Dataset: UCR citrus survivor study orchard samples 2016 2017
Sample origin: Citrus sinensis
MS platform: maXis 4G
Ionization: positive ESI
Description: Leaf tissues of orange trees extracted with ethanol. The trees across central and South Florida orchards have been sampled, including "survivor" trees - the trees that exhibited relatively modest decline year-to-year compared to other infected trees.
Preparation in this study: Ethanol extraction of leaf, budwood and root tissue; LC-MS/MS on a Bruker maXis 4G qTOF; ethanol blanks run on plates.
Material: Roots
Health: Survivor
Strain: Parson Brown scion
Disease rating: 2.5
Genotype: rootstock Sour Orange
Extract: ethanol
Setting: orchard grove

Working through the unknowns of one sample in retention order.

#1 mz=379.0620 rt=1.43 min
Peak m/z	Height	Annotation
119.0481	7	C8H7O+
147.0427	15	C9H7O2+
148.0511	5
169.0259	10
215.0132	4	C6H8NaO7+
233.0247	42	C6H10NaO8+
247.1341	5
337.0437	5
362.2507	4
379.0613	100	C15H16NaO10+ (precursor)
What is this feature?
C15H16NaO10+; most likely C15H16O10 as [M+Na]+. No structure assigned. A better scan would help confirm this. Estimated probability 0.78.
Candidates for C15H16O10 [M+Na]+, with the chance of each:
Coumaroyl + C6H9O8, O=C(C=Cc1ccc(O)cc1)OC(C(=O)O)C(O)C(O)C(O)C(=O)O, p=22%
not listed, p=78%

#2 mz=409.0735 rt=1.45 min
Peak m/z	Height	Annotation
145.0258	11
147.0423	8	C9H7O2+
149.0535	8
177.0530	66	C10H9O3+
178.0565	19
199.0361	14
217.0368	5
233.0269	39	C8H9O8+
407.1702	6
409.0727	100	C16H18NaO11+ (precursor)
Best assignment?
C16H18NaO11+; most likely C16H18O11 as [M+Na]+. No structure assigned. Estimated probability 0.81.
Candidates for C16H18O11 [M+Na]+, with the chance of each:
O-Feruloylgalactaric acid, COc1cc(C=CC(=O)OC(C(=O)O)C(O)C(O)C(O)C(=O)O)ccc1O, p=14%
not listed, p=86%

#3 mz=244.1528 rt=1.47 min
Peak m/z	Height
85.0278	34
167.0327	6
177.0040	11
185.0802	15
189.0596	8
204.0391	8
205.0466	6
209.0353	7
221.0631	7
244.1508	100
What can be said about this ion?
Ion formula probably C12H22NO4+. A better scan would help confirm this.

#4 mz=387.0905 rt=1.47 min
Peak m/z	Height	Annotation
142.0825	8
145.0279	12	C9H5O2+
177.0533	100	C10H9O3+
178.0564	14
What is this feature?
C16H19O11+; most likely C16H18O11 as [M+H]+. No structure assigned. A better scan would help confirm this. Estimated probability 0.92.
Candidates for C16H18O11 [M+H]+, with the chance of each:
O-Feruloylgalactaric acid, COc1cc(C=CC(=O)OC(C(=O)O)C(O)C(O)C(O)C(=O)O)ccc1O, p=26%
not listed, p=74%

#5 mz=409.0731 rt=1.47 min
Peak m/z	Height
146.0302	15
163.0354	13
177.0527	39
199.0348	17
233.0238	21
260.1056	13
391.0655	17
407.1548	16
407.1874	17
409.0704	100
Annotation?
Ion formula C16H18NaO11+; adduct and structure open. A better scan would help confirm this.

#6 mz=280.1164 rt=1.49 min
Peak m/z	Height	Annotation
177.0500	2
190.0521	2
218.0760	3
220.0587	20	C11H10NO4+
221.0649	7
235.0850	6
235.1345	2
236.0888	6	C12H14NO4+
267.0710	2
280.1162	100	C14H18NO5+ (precursor)
Annotation?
Ion formula probably C14H18NO5+. A better scan would help confirm this. Estimated probability 0.75.

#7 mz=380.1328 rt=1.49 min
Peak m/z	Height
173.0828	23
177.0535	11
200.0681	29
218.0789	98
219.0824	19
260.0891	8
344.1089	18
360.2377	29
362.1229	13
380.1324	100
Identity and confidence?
Precursor loses 2 H2O to 344.1089, C6H10O5 to 218.0789, C6H12O6 to 200.0681, C8H13NO5 to 177.0535. Formula candidates: C18H22NO8+ 0.84; C19H26NO3S2+ 0.12. Under C18H22NO8+: assigned ions: 362.1229 C18H20NO7+, 344.1089 C18H18NO6+, 260.0891 C14H14NO4+, 218.0789 C12H12NO3+, 200.0681 C12H10NO2+, 177.0535 C10H9O3+. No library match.

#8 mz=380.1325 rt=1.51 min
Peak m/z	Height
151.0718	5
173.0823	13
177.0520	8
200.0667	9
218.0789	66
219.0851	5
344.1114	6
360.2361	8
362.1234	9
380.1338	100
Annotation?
Precursor loses C6H10O5 to 218.0789, C6H12O6 to 200.0667, C8H13NO5 to 177.0520. Formula: undetermined. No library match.

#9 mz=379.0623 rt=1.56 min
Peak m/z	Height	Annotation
119.0475	4	C8H7O+
147.0426	28	C9H7O2+
148.0444	3
169.0247	12	C9H6NaO2+
215.0158	3
218.0802	7
218.1151	5
233.0255	39
234.0296	4
379.0623	100	C15H16NaO10+ (precursor)
Which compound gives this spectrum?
Tentatively Coumaroyl + C6H9O8, O=C(C=Cc1ccc(O)cc1)OC(C(=O)O)C(O)C(O)C(O)C(=O)O (C15H16O10, [M+Na]+). Estimated probability 0.63.
Candidates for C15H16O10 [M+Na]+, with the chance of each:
Coumaroyl + C6H9O8, O=C(C=Cc1ccc(O)cc1)OC(C(=O)O)C(O)C(O)C(O)C(=O)O, p=63%
not listed, p=37%

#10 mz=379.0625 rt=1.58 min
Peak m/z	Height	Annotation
105.0368	4
119.0505	6
147.0425	32	C9H7O2+
169.0235	9	C9H6NaO2+
200.1049	6
215.0142	4	C6H8NaO7+
218.1150	9
233.0249	42	C6H10NaO8+
234.0251	3
379.0632	100	C15H16NaO10+ (precursor)
Which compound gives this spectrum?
Tentatively Coumaroyl + C6H9O8, O=C(C=Cc1ccc(O)cc1)OC(C(=O)O)C(O)C(O)C(O)C(=O)O or a related isomer (C15H16O10, [M+Na]+). A better scan would help confirm this. Estimated probability 0.54.
Candidates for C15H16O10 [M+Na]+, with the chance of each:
Coumaroyl + C6H9O8, O=C(C=Cc1ccc(O)cc1)OC(C(=O)O)C(O)C(O)C(O)C(=O)O, p=22%
not listed, p=78%

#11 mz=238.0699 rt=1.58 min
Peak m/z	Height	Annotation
106.0635	34	C7H8N+
107.0479	8	C7H7O+
132.0436	10	C8H6NO+
135.0428	40	C8H7O2+ (piece *C(C(=O)O)c1ccccc1)
136.0457	5
147.0414	12	C9H7O2+
192.0641	100	C10H10NO3+
193.0674	11
220.0618	5
238.0705	20	C11H12NO5+ (precursor)
Which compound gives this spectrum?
[M+H]+ of C11H11NO5, probably 3-[[carboxy(phenyl)methyl]amino]-3-oxopropanoic acid, O=C(O)CC(=O)NC(C(=O)O)c1ccccc1. Estimated probability 0.72.
Candidates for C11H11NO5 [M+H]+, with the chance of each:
3-[[carboxy(phenyl)methyl]amino]-3-oxopropanoic acid, O=C(O)CC(=O)NC(C(=O)O)c1ccccc1, p=72%
not listed, p=28%

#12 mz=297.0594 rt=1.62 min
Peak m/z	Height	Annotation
105.0323	100	C7H5O+
106.0348	6
163.0374	14	C9H7O3+
273.0626	13
297.0593	8	C13H13O8+ (precursor)
Which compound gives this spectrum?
Ion formula probably C13H13O8+. Estimated probability 0.61.

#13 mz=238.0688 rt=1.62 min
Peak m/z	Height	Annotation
105.0316	51	C7H5O+
105.0467	20
106.0619	26
132.0400	13
135.0427	33	C8H7O2+
147.0442	14
151.0422	15
192.0640	100	C10H10NO3+
193.0687	15
220.0580	49	C11H10NO4+
Best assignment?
Tentatively 3-[[carboxy(phenyl)methyl]amino]-3-oxopropanoic acid, O=C(O)CC(=O)NC(C(=O)O)c1ccccc1 (C11H11NO5, [M+H]+). Likely class: Carboxylic acids and derivatives. A better scan would help confirm this. Estimated probability 0.67.
Candidates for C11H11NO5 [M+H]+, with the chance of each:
3-[[carboxy(phenyl)methyl]amino]-3-oxopropanoic acid, O=C(O)CC(=O)NC(C(=O)O)c1ccccc1, p=67%
not listed, p=33%

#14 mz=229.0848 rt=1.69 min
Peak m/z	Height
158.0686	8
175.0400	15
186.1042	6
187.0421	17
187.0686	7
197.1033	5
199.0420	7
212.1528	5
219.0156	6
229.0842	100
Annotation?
Ion formula probably C14H13O3+. A better scan would help confirm this.

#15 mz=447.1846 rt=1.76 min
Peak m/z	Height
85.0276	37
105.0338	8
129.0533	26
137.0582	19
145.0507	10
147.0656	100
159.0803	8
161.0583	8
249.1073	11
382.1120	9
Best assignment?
C20H31O11+; most likely C20H30O11 as [M+H]+. No structure assigned.

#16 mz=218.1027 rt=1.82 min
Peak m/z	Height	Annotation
86.0939	13
112.0379	11	C5H6NO2+
112.0707	5
116.0357	12
154.0789	5
159.1124	5
172.0953	100	C8H14NO3+
173.0925	13
174.0917	25
200.0907	19	C9H14NO4+
Annotation?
Ion formula probably C9H16NO5+. Estimated probability 0.80.
Candidates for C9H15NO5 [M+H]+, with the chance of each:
2-[(2-carboxyacetyl)amino]-4-methylpentanoic acid, CC(C)CC(NC(=O)CC(=O)O)C(=O)O (in silico), p=11%
not listed, p=89%

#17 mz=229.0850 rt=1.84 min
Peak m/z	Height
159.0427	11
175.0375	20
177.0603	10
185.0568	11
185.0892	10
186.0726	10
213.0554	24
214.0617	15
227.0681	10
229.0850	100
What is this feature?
Ion formula probably C14H13O3+.

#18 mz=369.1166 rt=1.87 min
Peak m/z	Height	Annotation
85.0276	20	C4H5O2+
91.0527	46	C7H7+
113.0227	14	C5H5O3+
159.0314	11
177.0524	31	C10H9O3+
189.0543	18	C11H9O3+
193.0827	40	C11H13O3+
207.0647	20	C11H11O4+
233.0730	13
369.1163	100	C17H21O9+ (precursor)
What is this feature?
Ion formula probably C17H21O9+. Estimated probability 0.58.

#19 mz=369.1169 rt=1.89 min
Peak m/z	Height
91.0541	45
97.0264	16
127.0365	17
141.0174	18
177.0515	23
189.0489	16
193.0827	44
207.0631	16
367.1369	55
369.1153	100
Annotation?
Ion formula probably C17H21O9+. A better scan would help confirm this.

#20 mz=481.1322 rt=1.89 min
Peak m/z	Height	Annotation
177.0562	1
193.0842	2	C11H13O3+
194.0892	2
232.0700	7
233.0773	5	C13H13O4+
271.0415	4	C11H11O8+
395.1291	7	C19H23O9+
437.1393	14	C21H25O10+
438.1486	2
481.1298	100	C22H25O12+ (precursor)
Annotation?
C22H25O12+; most likely C22H24O12 as [M+H]+. No structure assigned. A better scan would help confirm this. Estimated probability 0.88.
Candidates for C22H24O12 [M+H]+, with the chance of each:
COc1ccc(C2Oc3cc(OC4OC(CO)C(O)C(O)C4O)cc(O)c3C(=O)C2O)cc1O (in silico), p=6%
COc1cc(C2Oc3cc(OC4OC(CO)C(O)C(O)C4O)cc(O)c3C(=O)C2O)ccc1O (in silico), p=5%
not listed, p=89%

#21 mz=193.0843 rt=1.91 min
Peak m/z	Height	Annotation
95.0865	7
105.0433	9
105.0701	18	C8H9+
115.0550	7
133.0594	7
161.0593	100	C10H9O2+
162.0306	7
162.0684	13
169.0550	8
193.0846	62	C11H13O3+ (precursor)
Identity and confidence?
Ion formula C11H13O3+; adduct and structure open. A better scan would help confirm this. Estimated probability 0.97.
Candidates, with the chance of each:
Sinapyl alcohol, COc1cc(C=CCO)cc(OC)c1O as [M+H-H2O]+, p=27%
methyl 4-methoxycinnamate, COC(=O)C=Cc1ccc(OC)cc1 as [M+H]+, p=4%
not listed, p=69%

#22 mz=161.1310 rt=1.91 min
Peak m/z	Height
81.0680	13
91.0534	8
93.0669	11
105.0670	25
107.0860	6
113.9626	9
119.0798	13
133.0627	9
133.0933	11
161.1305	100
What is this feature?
Possibly a dimer of the ion at 81.0680. Precursor loses C4H8 to 105.0670, C5H8 to 93.0669. By mass alone: 91.0534 C7H7+. Formula: undetermined. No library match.

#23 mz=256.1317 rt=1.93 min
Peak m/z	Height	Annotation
120.0406	2
172.0758	2
176.0750	4
182.0938	2	C13H12N+
202.0825	4
224.1057	13	C15H14NO+
225.1121	3
226.0846	26	C14H12NO2+
227.0878	5
256.1309	100	C16H18NO2+ (precursor)
Best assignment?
Ion formula C16H18NO2+; adduct and structure open. A better scan would help confirm this. Estimated probability 0.95.

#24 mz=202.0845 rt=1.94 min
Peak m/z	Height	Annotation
115.0520	5	C9H7+
144.0796	53	C10H10N+
145.0820	15
158.0610	6
172.0747	42	C11H10NO+
173.0738	4
174.0895	6	C11H12NO+
178.9947	3
187.0614	3
202.0844	100	C12H12NO2+ (precursor)
Identity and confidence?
C12H12NO2+; most likely C12H11NO2 as [M+H]+. No structure assigned. A better scan would help confirm this. Estimated probability 0.70.

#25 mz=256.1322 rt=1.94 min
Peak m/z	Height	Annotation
121.0247	3
172.0759	2
176.0694	4	C10H10NO2+
196.1112	4	C14H14N+
209.0844	2
224.1055	7	C15H14NO+
226.0849	26	C14H12NO2+
227.0877	3
241.1120	5
256.1321	100	C16H18NO2+ (precursor)
Best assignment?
Ion formula C16H18NO2+; adduct and structure open. A better scan would help confirm this. Estimated probability 0.95.

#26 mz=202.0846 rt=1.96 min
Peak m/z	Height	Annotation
129.0688	5	C10H9+
137.0271	6
144.0789	33	C10H10N+
159.1130	10
160.9616	6
161.1282	10
172.0728	44	C11H10NO+
173.0368	5
173.9786	8
202.0851	100	C12H12NO2+ (precursor)
Identity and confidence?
Ion formula C12H12NO2+; adduct and structure open. A better scan would help confirm this. Estimated probability 0.91.

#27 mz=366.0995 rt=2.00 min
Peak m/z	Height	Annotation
147.0401	4
175.0381	100	C10H7O3+
176.0401	7
203.0675	9	C12H11O3+
217.0850	11	C13H13O3+
227.0670	6	C14H11O3+
245.0797	57	C14H13O4+
246.0823	7
366.0966	19	C17H20NO6S+ (precursor)
What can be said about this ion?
Ion formula probably C17H20NO6S+. Estimated probability 0.83.

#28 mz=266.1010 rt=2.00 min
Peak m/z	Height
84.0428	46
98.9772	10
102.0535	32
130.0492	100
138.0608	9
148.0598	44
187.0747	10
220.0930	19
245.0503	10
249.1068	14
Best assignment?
Precursor loses CH2O2 to 220.0930. Formula candidates: C13H16NO5+ 0.82. The first would be C13H15NO5 as [M+H]+. Under C13H16NO5+: fragment formulas: 220.0930 C12H14NO3+, 187.0747 C12H11O2+, 148.0598 C5H10NO4+, 130.0492 C5H8NO3+, 102.0535 C4H8NO2+, 84.0428 C4H6NO+. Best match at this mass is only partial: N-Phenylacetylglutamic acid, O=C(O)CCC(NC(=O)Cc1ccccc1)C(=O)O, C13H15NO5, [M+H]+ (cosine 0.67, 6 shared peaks).

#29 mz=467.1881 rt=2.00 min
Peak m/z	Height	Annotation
153.1267	7	C10H17O+
161.1320	6	C12H17+
179.1457	4
245.0629	4
271.0398	5	C9H12NaO8+
285.1094	3	C15H18NaO4+
289.0500	59	C9H14NaO9+
290.0502	2
423.1942	4	C20H32NaO8+
467.1867	100	C21H32NaO10+ (precursor)
What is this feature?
Ion formula probably C21H32NaO10+. A better scan would help confirm this. Estimated probability 0.73.

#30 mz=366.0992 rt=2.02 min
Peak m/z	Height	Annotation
147.0422	15	C9H7O2+
171.0796	6	C12H11O+
175.0382	100	C10H7O3+
176.0354	10	C6H10NO3S+
203.0719	17	C9H15O3S+
217.0874	13
235.1248	6
245.0787	60	C14H13O4+
246.0807	11
366.0966	19	C17H20NO6S+ (precursor)
Annotation?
Ion formula probably C17H20NO6S+. Estimated probability 0.83.

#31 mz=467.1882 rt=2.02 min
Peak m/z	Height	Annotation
107.0850	7	C8H11+
133.0481	14	C5H9O4+
135.1162	19	C10H15+
153.1250	91
154.1307	9
245.0635	8	C10H13O7+
289.0515	43
403.1362	8
465.1443	13
467.1880	100	C21H32NaO10+ (precursor)
Which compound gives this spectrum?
Ion formula probably C21H32NaO10+. A better scan would help confirm this. Estimated probability 0.74.

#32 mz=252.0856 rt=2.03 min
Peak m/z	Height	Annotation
118.0642	7	C8H8N+
120.0804	49	C8H10N+ phenylalanine immonium
121.0830	7
146.0594	20	C9H8NO+
188.0692	21	C11H10NO2+
206.0799	100	C11H12NO3+
207.0828	13
234.0725	9	C12H12NO4+
252.0839	30	C12H14NO5+ (precursor)
What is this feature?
[M+H]+ of C12H13NO5, probably n-carboxyacetyl-d-phenylalanine, O=C(O)CC(=O)NC(Cc1ccccc1)C(=O)O. Estimated probability 0.73.
Candidates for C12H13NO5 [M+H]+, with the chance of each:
n-carboxyacetyl-d-phenylalanine, O=C(O)CC(=O)NC(Cc1ccccc1)C(=O)O, p=73%
not listed, p=27%

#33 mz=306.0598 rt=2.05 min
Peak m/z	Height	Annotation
186.0556	46
207.0219	15
214.0482	89	C12H8NO3+
216.0646	14	C12H10NO3+
242.0415	69	C13H8NO4+
260.0550	71	C13H10NO5+
262.0657	21
288.0471	100	C14H10NO6+
289.0520	21
306.0595	75	C14H12NO7+ (precursor)
Identity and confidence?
C14H12NO7+; most likely C14H11NO7 as [M+H]+. No structure assigned. Estimated probability 0.83.
Candidates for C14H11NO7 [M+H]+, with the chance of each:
2-[(8-methoxy-2-oxochromen-3-yl)amino]but-2-enedioic acid, COc1cccc2cc(NC(=CC(=O)O)C(=O)O)c(=O)oc12, p=8%
2-[(6-methoxy-2-oxochromen-3-yl)amino]but-2-enedioic acid, COc1ccc2oc(=O)c(NC(=CC(=O)O)C(=O)O)cc2c1, p=3%
not listed, p=89%

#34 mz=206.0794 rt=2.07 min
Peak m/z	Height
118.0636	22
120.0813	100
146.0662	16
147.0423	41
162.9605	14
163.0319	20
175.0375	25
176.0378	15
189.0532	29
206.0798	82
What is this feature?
Ion formula C11H12NO3+; adduct and structure open. A better scan would help confirm this.
